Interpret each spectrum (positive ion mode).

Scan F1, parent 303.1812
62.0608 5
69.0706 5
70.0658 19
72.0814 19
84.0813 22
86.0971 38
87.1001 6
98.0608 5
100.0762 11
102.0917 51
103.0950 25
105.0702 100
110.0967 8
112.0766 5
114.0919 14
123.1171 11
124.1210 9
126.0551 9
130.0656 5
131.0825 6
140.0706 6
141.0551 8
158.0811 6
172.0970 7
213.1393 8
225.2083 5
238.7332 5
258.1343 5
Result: Losses from the precursor: C6H12O6 to 123.1171. Small ions: 141.0551 C7H9O3+, 130.0656 C9H8N+, 126.0551 C6H8NO2+, 123.1171 C9H15+, 114.0919 C6H12NO+, 112.0766 C6H10NO+, 110.0967 C7H12N+, 102.0917 C5H12NO+, 100.0762 C5H10NO+, 86.0971 C5H12N+, 84.0813 C5H10N+, 72.0814 C4H10N+, 70.0658 C4H8N+. Commonly read as 86.0971 (leucine or isoleucine immonium), 84.0813 (lysine or pipecolate immonium), 70.0658 (proline immonium), though other structures fit. Candidate ion formulas, none certain: C16H23N4O2+ (74% of fragment height). tR 317 s.

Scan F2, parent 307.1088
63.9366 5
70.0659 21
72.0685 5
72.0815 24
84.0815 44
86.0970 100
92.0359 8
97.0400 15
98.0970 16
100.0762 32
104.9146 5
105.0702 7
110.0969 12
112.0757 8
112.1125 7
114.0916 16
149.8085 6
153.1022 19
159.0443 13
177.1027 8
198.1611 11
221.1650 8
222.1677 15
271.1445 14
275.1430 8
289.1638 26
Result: Small ions: 114.0916 C6H12NO+, 112.1125 C7H14N+, 112.0757 C6H10NO+, 110.0969 C7H12N+, 105.0702 C8H9+, 100.0762 C5H10NO+, 98.0970 C6H12N+, 97.0400 C4H5N2O+, 86.0970 C5H12N+, 84.0815 C5H10N+, 72.0815 C4H10N+, 70.0659 C4H8N+. Commonly read as 86.0970 (leucine or isoleucine immonium), 84.0815 (lysine or pipecolate immonium), 70.0659 (proline immonium), though other structures fit. tR 317 s.

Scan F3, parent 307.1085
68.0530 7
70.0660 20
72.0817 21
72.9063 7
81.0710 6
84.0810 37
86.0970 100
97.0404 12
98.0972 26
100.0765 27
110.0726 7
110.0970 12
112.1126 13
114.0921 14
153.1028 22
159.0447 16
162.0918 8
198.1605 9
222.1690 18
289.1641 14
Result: Small ions: 153.1028 C8H13N2O+, 114.0921 C6H12NO+, 112.1126 C7H14N+, 110.0970 C7H12N+, 100.0765 C5H10NO+, 98.0972 C6H12N+, 97.0404 C4H5N2O+, 86.0970 C5H12N+, 84.0810 C5H10N+. Commonly read as 86.0970 (leucine or isoleucine immonium), 84.0810 (lysine or pipecolate immonium), though other structures fit. Candidate ion formulas, none certain: C18H15N2O3+ (66% of fragment height). tR 317 s.

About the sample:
Organism: Caenorhabditis elegans
Instrument: Q Exactive HF
Method: MS2 acquisition: prm
Genotype: wild type (N2)
Material: spent medium (exo-metabolome)
Title: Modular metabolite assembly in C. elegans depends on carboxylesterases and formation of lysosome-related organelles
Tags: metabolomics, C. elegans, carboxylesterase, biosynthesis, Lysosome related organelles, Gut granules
